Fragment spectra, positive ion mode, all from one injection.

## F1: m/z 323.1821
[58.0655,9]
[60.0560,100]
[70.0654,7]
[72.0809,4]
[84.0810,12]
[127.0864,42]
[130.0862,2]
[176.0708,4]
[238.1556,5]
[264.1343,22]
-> Ion formula probably C14H23N6O3+. Estimated probability 0.58. RT 0.4 min.
Peaks:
58.0655 = C3H8N+
70.0654 = C4H8N+
72.0809 = C4H10N+
84.0810 = C5H10N+
127.0864 = C6H11N2O+
176.0708 = C10H10NO2+
238.1556 = C12H20N3O2+ loss of C2H3N3O
264.1343 = C13H18N3O3+ loss of CH5N3

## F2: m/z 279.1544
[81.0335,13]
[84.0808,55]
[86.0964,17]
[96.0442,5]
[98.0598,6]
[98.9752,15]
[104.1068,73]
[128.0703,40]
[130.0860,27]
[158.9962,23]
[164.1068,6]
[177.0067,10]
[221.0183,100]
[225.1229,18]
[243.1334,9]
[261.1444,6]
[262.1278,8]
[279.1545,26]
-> Likely formula C11H22N2O6 ([M+H]+, ion C11H23N2O6+). Class: Carboxylic acids and derivatives. Estimated probability 0.91. RT 0.2 min.
Peaks:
81.0335 = C5H5O+
84.0808 = C5H10N+
86.0964 = C5H12N+
96.0442 = C5H6NO+
98.0598 = C5H8NO+
104.1068 = C5H14NO+
128.0703 = C6H10NO2+
130.0860 = C6H12NO2+
164.1068 = C10H14NO+
225.1229 = C11H17N2O3+ loss of 3 H2O
243.1334 = C11H19N2O4+ loss of 2 H2O
261.1444 = C11H21N2O5+ loss of H2O
262.1278 = C11H20NO6+ loss of NH3
279.1545 = precursor
Ranked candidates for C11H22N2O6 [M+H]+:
NC(CCCCNCC(=O)C(O)C(O)CO)C(=O)O, p=0.40
NC(CCCCNCC1(O)OCC(O)C1O)C(=O)O, p=0.23
something else, p=0.37

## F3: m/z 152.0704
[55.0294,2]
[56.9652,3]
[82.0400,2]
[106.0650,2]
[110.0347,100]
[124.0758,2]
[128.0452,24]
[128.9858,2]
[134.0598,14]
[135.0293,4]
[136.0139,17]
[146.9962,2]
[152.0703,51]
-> Ion formula probably C8H10NO2+. RT 0.3 min.

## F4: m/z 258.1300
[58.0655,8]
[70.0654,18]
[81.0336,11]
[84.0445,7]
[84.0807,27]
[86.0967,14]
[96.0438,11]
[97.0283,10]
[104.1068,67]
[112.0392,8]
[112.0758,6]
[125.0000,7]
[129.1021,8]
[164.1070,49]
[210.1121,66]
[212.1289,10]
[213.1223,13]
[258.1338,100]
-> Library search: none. No confident formula. Fragments with one fitting formula: 104.1068 C5H14NO+, 86.0967 C5H12N+, 84.0807 C5H10N+, 70.0654 C4H8N+, 58.0655 C3H8N+. Often a marker: 104.1068 (choline), 84.0807 (lysine or pipecolate immonium), 70.0654 (proline immonium); isomers are possible. RT 0.4 min.

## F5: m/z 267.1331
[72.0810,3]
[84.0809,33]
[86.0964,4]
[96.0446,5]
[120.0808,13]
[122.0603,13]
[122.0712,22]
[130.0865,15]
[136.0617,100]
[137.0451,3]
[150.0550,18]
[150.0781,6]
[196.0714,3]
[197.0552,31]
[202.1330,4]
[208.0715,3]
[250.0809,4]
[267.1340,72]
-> Likely formula C13H18N2O4 ([M+H]+, ion C13H19N2O4+). A better scan would help confirm this. Estimated probability 0.71. RT 0.4 min.
Peaks:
84.0809 = C5H10N+
86.0964 = C5H12N+
96.0446 = C5H6NO+
120.0808 = C8H10N+
122.0603 = C7H8NO+
130.0865 = C6H12NO2+
150.0550 = C8H8NO2+
197.0552 = C8H9N2O4+ loss of C5H10
267.1340 = precursor

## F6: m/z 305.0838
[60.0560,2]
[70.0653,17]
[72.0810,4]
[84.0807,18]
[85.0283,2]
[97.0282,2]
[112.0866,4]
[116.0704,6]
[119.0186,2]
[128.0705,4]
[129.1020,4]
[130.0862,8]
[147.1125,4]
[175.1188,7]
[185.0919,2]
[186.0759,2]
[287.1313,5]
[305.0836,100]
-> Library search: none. No confident formula. Fragments with one fitting formula: 130.0862 C6H12NO2+, 128.0705 C6H10NO2+, 116.0704 C5H10NO2+, 112.0866 C5H10N3+, 97.0282 C5H5O2+, 85.0283 C4H5O2+, 84.0807 C5H10N+, 72.0810 C4H10N+, 70.0653 C4H8N+. Often a marker: 84.0807 (lysine or pipecolate immonium), 70.0653 (proline immonium); isomers are possible. RT 0.3 min.

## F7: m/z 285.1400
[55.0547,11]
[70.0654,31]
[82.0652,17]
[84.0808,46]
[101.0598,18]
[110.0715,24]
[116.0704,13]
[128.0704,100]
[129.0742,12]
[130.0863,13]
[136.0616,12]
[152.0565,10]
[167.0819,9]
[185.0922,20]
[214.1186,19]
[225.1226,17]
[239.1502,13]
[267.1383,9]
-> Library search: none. No confident formula. Fragments with one fitting formula: 136.0616 C5H6N5+, 128.0704 C6H10NO2+, 116.0704 C5H10NO2+, 84.0808 C5H10N+, 82.0652 C5H8N+, 70.0654 C4H8N+, 55.0547 C4H7+. Often a marker: 84.0808 (lysine or pipecolate immonium), 70.0654 (proline immonium); isomers are possible. RT 0.4 min.

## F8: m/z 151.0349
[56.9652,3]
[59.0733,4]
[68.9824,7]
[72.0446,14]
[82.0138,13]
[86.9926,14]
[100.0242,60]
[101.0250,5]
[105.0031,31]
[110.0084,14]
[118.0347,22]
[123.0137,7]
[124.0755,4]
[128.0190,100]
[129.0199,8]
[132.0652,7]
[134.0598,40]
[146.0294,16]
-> Reads as magnesium adduct ion (MgC5H7N2O2+). Estimated probability 0.65. RT 0.2 min.

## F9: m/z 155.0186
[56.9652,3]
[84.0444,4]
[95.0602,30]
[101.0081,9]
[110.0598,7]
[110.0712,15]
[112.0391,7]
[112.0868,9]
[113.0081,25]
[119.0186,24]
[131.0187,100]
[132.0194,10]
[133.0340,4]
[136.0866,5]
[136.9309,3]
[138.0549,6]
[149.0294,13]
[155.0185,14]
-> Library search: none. No confident formula. Mass differences fit C2H2O to 113.0081. RT 0.3 min.

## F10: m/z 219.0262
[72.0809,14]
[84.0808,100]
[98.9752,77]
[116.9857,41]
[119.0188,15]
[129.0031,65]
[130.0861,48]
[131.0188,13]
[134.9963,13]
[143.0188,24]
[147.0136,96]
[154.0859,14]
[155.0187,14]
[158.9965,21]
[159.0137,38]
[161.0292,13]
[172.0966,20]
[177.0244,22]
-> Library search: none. No confident formula. RT 0.3 min.

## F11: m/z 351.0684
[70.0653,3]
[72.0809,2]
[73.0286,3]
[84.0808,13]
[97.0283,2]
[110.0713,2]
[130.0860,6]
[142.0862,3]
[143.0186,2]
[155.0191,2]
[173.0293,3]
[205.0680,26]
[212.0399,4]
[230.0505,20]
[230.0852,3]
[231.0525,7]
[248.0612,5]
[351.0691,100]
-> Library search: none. No confident formula. Fragments with one fitting formula: 142.0862 C7H12NO2+, 130.0860 C6H12NO2+, 110.0713 C5H8N3+, 97.0283 C5H5O2+, 84.0808 C5H10N+, 73.0286 C3H5O2+, 72.0809 C4H10N+, 70.0653 C4H8N+. Often a marker: 84.0808 (lysine or pipecolate immonium); isomers are possible. RT 0.3 min.

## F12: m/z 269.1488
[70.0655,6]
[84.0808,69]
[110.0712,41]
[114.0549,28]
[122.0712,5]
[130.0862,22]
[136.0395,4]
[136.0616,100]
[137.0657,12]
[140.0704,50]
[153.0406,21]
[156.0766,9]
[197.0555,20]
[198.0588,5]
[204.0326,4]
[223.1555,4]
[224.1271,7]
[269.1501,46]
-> Ion formula probably C13H21N2O4+. Another ion of the same compound would help confirm this. Estimated probability 0.83. RT 0.4 min.
Peaks:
70.0655 = C4H8N+
84.0808 = C5H10N+
114.0549 = C5H8NO2+
130.0862 = C6H12NO2+
136.0395 = C7H6NO2+
140.0704 = C7H10NO2+
197.0555 = C8H9N2O4+ loss of C5H12
224.1271 = C12H18NO3+ loss of CH3NO
269.1501 = precursor

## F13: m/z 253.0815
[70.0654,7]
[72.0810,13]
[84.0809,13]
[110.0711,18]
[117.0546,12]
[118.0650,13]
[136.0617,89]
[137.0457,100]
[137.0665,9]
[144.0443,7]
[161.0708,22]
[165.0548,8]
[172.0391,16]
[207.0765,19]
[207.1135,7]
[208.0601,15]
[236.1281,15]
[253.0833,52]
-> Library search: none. No confident formula. Mass differences fit CH3NO to 208.0601, CH2O2 to 207.0765. Fragments with one fitting formula: 137.0457 C5H5N4O+, 136.0617 C5H6N5+, 118.0650 C8H8N+, 117.0546 C5H9O3+, 110.0711 C5H8N3+, 84.0809 C5H10N+, 72.0810 C4H10N+, 70.0654 C4H8N+. Often a marker: 136.0617 (protonated adenine), 110.0711 (histidine immonium); isomers are possible. RT 0.4 min.

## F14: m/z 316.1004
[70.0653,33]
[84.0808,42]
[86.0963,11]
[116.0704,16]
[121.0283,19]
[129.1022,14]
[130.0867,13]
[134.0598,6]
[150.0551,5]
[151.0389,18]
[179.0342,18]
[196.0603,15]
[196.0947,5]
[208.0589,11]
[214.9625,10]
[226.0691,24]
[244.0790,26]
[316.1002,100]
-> [M+Na]+ of C11H19NO8; a weak lead is N-Acetylmuramic Acid, CC(=O)NC1C(O)OC(CO)C(O)C1OC(C)C(=O)O or something close to it. Estimated probability 0.58. RT 0.4 min.
Peaks:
70.0653 = C4H8N+
84.0808 = C5H10N+
86.0963 = C5H12N+
116.0704 = C5H10NO2+
121.0283 = C7H5O2+
130.0867 = C6H12NO2+
134.0598 = C8H8NO+
150.0551 = C8H8NO2+
151.0389 = C8H7O3+
179.0342 = C9H7O4+
196.0603 = C9H10NO4+
196.0947 = C8H15NNaO3+
226.0691 = C8H13NNaO5+ loss of C3H6O3
244.0790 = C8H15NNaO6+ loss of C3H4O2
316.1002 = precursor
Ranked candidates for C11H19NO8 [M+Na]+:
N-Acetylmuramic Acid, CC(=O)NC1C(O)OC(CO)C(O)C1OC(C)C(=O)O, p=0.51
something else, p=0.49

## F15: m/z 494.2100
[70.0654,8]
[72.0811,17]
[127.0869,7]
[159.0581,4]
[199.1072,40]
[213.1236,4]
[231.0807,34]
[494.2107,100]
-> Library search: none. Tentative formulas, best first: C27H32N3O4S+ 0.49. Fragments with one fitting formula: 127.0869 C6H11N2O+, 72.0811 C4H10N+, 70.0654 C4H8N+. Often a marker: 70.0654 (proline immonium); isomers are possible. RT 0.4 min.

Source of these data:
Organism or sample type: Mus musculus
Mass spectrometer: Q Exactive
Time: pre sleep deprivation
Latitude and longitude as deposited: 42.06 N, 87.67 W
Extract: methanol-water (1:1)
Method: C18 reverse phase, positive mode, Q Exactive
Material: stool
Sleep: ad libitum
Treatment: MV
Strain: C57BL/6N
Title: ONR Primary - Stool
